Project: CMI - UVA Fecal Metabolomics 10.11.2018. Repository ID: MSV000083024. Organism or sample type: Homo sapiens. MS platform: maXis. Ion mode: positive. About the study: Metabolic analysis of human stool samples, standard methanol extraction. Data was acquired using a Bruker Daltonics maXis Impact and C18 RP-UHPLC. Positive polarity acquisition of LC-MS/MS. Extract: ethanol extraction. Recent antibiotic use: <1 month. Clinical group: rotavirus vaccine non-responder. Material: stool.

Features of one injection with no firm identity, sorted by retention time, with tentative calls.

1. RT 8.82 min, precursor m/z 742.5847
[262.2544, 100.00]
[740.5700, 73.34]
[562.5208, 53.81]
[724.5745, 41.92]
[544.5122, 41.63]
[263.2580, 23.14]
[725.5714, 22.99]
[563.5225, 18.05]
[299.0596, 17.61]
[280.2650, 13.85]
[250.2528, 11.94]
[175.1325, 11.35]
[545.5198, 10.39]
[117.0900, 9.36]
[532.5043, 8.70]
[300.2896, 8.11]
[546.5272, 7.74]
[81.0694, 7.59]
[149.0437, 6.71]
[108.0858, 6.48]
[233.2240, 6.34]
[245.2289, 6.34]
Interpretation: Composition C42H80NO9+; not identified further. This scan alone may not settle the call.

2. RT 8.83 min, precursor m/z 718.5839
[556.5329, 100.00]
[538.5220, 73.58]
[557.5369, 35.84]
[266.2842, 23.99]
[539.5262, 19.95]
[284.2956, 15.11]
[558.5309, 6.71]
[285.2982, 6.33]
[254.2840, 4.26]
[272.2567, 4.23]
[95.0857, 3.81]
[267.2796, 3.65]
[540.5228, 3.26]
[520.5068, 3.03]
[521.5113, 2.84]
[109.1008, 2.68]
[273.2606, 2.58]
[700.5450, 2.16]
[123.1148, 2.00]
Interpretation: Composition C40H80NO9+; not identified further.

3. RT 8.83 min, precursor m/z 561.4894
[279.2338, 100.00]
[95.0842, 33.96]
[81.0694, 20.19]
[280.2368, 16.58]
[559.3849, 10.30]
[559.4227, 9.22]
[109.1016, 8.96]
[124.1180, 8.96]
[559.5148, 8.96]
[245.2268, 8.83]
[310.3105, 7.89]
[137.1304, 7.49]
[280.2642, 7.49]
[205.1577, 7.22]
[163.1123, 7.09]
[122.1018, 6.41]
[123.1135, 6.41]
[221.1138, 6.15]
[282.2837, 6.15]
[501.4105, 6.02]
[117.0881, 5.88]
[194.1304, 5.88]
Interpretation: Composition C36H65O4+; not identified further. This scan alone may not settle the call.

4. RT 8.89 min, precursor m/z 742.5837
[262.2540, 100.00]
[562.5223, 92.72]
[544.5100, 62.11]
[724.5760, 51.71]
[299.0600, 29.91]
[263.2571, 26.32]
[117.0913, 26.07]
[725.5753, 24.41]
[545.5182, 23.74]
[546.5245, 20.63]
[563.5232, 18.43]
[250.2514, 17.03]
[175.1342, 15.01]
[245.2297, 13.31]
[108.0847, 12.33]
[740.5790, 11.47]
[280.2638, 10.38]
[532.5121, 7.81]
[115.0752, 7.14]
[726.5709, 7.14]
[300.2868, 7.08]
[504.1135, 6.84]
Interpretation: C42H80NO9+; most likely C42H79NO9 as [M+H]+. No structure assigned.

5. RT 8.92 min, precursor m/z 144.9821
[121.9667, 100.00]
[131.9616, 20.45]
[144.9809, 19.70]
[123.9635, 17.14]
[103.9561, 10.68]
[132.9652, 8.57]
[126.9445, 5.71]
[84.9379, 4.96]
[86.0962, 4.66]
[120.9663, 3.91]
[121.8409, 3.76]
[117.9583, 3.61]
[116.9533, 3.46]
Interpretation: Reads as inorganic or metal-containing ion.

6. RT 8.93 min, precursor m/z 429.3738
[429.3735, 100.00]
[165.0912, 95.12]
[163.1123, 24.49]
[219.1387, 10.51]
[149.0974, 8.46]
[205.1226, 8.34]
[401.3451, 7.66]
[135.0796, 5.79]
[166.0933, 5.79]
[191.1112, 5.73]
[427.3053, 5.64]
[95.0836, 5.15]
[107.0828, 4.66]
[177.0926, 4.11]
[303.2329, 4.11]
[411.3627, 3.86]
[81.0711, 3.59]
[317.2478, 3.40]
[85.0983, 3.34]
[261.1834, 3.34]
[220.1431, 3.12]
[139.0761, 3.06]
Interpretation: Composition C29H49O2+; not identified further. This scan alone may not settle the call.
Assigned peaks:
- 135.0796 C9H11O+
- 163.1123 C11H15O+
- 165.0912 C10H13O2+
- 205.1226 C13H17O2+
- 219.1387 C14H19O2+
- 303.2329 C20H31O2+ (loss of C9H18)
- 411.3627 C29H47O+ (loss of H2O)
- 429.3735 precursor

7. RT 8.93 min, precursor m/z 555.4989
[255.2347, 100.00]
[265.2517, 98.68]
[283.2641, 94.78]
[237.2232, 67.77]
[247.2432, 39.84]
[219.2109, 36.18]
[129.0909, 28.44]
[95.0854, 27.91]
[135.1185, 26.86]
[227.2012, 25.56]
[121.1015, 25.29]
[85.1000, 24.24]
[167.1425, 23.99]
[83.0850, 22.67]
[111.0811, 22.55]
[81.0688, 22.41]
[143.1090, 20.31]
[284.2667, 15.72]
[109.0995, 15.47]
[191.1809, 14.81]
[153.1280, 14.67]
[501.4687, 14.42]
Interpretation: Tentative composition C34H67O5+.

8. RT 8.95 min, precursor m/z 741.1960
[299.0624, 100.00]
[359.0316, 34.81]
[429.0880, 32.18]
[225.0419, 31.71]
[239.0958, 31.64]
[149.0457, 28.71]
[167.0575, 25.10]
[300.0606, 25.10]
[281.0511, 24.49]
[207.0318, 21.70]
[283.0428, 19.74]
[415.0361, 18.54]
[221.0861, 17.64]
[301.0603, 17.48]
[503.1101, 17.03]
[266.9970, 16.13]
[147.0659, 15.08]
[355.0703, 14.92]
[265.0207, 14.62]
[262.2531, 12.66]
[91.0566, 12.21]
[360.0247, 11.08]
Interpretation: Fragments with one fitting formula: 149.0457 C6H5N4O+. No formula scored well. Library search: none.

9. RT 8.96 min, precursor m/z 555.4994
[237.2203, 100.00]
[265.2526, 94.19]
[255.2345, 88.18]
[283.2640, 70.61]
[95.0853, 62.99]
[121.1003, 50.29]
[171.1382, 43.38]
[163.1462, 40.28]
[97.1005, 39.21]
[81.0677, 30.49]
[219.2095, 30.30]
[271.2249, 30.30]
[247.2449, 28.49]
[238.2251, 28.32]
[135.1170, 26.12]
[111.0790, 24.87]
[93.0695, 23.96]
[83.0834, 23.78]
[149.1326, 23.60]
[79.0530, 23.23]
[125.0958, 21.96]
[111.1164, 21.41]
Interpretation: Tentative composition C34H67O5+. This scan alone may not settle the call.

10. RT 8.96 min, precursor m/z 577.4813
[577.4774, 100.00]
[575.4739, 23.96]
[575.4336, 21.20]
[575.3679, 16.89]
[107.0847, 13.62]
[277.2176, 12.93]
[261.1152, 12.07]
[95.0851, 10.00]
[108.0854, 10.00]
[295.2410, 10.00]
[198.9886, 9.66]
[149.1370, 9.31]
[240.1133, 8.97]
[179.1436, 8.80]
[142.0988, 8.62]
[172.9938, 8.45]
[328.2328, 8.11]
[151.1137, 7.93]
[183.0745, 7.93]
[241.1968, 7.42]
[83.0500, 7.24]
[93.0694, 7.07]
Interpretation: Tentative composition C34H66NaO5+. This ion alone may not settle the call.

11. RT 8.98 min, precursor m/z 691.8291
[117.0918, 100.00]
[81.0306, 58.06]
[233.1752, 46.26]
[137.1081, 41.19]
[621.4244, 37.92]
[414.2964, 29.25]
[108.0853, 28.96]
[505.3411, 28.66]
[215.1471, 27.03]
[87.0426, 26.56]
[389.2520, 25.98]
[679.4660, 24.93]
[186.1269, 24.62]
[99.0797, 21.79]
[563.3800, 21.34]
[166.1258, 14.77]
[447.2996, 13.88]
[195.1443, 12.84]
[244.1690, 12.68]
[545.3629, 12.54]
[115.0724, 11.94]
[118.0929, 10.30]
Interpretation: No formula scored well. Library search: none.

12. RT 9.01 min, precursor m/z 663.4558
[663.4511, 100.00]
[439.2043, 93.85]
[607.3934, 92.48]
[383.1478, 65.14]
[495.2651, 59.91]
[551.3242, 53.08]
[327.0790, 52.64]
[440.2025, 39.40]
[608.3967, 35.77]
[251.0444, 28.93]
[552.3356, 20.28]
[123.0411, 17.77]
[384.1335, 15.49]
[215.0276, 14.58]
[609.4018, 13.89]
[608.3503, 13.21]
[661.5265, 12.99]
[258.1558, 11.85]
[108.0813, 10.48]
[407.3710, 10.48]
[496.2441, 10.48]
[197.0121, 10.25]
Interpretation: C42H64O4P+; most likely C42H63O4P as [M+H]+. No structure assigned.

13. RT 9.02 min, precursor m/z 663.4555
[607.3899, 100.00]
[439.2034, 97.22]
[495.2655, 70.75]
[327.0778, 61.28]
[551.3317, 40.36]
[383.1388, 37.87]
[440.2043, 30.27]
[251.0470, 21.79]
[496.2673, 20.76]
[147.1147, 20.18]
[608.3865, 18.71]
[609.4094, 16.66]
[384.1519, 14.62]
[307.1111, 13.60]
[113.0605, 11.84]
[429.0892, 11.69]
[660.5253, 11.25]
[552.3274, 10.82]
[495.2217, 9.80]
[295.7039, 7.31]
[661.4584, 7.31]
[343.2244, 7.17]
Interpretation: [M+H]+ of C42H63O4P, probably Tris(2,4-di-tert-butylphenyl)phosphate, CC(C)(C)c1ccc(OP(=O)(Oc2ccc(C(C)(C)C)cc2C(C)(C)C)Oc2ccc(C(C)(C)C)cc2C(C)(C)C)c(C(C)(C)C)c1. Class: Organic phosphoric acids and derivatives.
Ranked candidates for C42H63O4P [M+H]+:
- Tris(2,4-di-tert-butylphenyl)phosphate, CC(C)(C)c1ccc(OP(=O)(Oc2ccc(C(C)(C)C)cc2C(C)(C)C)Oc2ccc(C(C)(C)C)cc2C(C)(C)C)c(C(C)(C)C)c1, p=0.71
- none of these, p=0.29
Assigned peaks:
- 251.0470 C12H12O4P+
- 307.1111 C23H15O+
- 327.0778 C18H16O4P+
- 439.2034 C26H32O4P+
- 495.2655 C30H40O4P+ (loss of C12H24)
- 607.3899 C38H56O4P+ (loss of C4H8)

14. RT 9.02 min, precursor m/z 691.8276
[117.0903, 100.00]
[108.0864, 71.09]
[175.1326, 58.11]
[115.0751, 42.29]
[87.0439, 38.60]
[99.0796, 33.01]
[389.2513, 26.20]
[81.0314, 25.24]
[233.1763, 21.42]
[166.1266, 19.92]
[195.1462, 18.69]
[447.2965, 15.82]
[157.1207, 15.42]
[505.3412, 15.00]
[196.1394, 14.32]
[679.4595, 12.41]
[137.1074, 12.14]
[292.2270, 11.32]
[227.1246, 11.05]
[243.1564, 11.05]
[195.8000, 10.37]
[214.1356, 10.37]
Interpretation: Fragments with one fitting formula: 137.1074 C8H13N2+, 115.0751 C6H11O2+, 87.0439 C4H7O2+. No formula scored well. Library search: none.

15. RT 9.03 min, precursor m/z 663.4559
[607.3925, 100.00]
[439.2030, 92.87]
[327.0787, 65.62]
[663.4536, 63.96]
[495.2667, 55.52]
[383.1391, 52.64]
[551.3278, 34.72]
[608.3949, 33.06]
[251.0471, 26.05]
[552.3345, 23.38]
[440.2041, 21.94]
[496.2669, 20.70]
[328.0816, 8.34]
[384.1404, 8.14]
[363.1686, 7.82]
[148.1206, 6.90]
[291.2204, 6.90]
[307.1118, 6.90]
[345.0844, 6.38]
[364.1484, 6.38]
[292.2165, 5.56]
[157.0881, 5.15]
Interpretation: [M+H]+ of C42H63O4P, probably Tris(2,4-di-tert-butylphenyl)phosphate, CC(C)(C)c1ccc(OP(=O)(Oc2ccc(C(C)(C)C)cc2C(C)(C)C)Oc2ccc(C(C)(C)C)cc2C(C)(C)C)c(C(C)(C)C)c1. Class: Organic phosphoric acids and derivatives.
Ranked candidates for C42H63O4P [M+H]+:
- Tris(2,4-di-tert-butylphenyl)phosphate, CC(C)(C)c1ccc(OP(=O)(Oc2ccc(C(C)(C)C)cc2C(C)(C)C)Oc2ccc(C(C)(C)C)cc2C(C)(C)C)c(C(C)(C)C)c1, p=0.81
- none of these, p=0.19
Assigned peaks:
- 251.0471 C12H12O4P+
- 307.1118 C23H15O+
- 327.0787 C18H16O4P+
- 439.2030 C26H32O4P+
- 495.2667 C30H40O4P+ (loss of C12H24)
- 551.3278 C34H48O4P+ (loss of C8H16)
- 607.3925 C38H56O4P+ (loss of C4H8)

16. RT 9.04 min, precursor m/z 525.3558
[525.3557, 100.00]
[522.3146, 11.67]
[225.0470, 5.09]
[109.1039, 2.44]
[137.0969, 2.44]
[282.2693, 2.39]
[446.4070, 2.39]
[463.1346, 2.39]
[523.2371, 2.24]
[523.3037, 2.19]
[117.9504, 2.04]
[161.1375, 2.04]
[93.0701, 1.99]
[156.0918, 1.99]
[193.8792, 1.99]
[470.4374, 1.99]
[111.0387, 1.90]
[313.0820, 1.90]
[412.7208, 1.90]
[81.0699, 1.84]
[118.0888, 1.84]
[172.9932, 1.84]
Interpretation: Fragments with one fitting formula: 93.0701 C7H9+, 81.0699 C6H9+. No formula scored well. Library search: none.

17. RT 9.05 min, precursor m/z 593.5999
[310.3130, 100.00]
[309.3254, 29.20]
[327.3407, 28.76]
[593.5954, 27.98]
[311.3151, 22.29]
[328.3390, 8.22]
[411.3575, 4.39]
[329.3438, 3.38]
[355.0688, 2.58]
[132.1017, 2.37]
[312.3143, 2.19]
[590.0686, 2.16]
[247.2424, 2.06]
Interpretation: Tentative composition C38H77N2O2+. This scan alone may not settle the call.

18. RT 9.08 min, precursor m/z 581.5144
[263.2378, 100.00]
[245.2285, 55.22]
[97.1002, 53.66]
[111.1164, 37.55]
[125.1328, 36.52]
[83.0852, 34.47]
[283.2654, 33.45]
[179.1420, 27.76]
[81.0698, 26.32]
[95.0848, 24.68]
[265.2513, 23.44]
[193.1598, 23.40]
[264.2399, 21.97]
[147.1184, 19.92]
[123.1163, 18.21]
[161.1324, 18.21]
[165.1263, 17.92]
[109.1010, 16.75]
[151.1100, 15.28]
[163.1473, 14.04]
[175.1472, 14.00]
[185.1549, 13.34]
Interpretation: Tentative composition C36H69O5+.
Assigned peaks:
- 81.0698 C6H9+
- 83.0852 C6H11+
- 95.0848 C7H11+
- 97.1002 C7H13+
- 109.1010 C8H13+
- 111.1164 C8H15+
- 123.1163 C9H15+
- 125.1328 C9H17+
- 161.1324 C12H17+
- 163.1473 C12H19+
- 175.1472 C13H19+
- 263.2378 C18H31O+

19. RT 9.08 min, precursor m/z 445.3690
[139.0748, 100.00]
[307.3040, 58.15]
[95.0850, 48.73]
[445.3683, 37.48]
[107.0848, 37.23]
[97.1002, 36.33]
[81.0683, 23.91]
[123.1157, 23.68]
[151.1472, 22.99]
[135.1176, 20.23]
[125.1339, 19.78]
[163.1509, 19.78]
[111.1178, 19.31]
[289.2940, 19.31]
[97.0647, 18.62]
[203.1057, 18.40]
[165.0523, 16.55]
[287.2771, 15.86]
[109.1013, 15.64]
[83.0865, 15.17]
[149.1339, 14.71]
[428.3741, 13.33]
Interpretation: Tentative composition C29H49O3+.

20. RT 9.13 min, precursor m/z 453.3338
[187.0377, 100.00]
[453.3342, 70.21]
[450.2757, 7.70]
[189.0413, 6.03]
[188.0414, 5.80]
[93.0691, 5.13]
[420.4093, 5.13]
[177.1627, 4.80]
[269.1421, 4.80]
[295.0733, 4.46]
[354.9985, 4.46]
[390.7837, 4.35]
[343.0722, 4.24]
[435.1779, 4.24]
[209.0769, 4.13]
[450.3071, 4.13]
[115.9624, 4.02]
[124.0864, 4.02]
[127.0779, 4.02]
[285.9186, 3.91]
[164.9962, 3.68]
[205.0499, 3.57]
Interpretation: Tentative composition C28H46NaO3+. This ion alone may not settle the call.

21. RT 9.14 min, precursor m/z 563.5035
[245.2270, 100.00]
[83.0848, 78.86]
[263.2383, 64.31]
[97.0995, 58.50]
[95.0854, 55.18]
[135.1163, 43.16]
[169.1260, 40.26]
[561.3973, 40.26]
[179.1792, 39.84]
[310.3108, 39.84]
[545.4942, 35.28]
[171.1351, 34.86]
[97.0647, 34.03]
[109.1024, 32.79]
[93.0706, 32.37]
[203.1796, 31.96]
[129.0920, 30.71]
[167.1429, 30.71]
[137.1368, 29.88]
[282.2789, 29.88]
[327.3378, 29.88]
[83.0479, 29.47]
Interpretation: Tentative composition C36H67O4+.

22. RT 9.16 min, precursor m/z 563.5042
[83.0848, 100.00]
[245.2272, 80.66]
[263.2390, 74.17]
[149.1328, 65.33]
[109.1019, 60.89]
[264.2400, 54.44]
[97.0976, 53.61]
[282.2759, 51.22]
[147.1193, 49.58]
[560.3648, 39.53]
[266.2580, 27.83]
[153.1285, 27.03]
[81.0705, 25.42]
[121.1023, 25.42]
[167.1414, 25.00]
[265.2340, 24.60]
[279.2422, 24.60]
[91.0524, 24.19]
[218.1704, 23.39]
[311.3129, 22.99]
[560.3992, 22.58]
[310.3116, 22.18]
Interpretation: Tentative composition C36H67O4+. Some main peaks are unassigned, so the spectrum may be mixed.
